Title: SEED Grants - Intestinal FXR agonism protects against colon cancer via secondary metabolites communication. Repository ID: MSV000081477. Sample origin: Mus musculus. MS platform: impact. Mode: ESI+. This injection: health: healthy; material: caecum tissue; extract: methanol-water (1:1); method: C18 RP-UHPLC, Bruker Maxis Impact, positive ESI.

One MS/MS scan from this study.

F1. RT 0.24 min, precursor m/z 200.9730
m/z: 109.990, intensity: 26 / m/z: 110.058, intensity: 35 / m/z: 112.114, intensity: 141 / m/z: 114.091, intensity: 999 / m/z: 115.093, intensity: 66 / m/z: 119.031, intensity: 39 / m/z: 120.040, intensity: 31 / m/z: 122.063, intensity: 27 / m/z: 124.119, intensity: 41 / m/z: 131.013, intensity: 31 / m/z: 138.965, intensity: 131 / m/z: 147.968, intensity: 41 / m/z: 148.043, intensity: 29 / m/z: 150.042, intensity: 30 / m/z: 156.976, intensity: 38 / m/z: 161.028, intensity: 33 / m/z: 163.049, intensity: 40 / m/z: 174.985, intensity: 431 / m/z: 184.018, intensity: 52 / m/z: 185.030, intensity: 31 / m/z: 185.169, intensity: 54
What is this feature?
Best ion formula, uncertain: C11H2ClO2+. This ion alone may not settle the call. Some main peaks are unassigned, so the spectrum may be mixed.
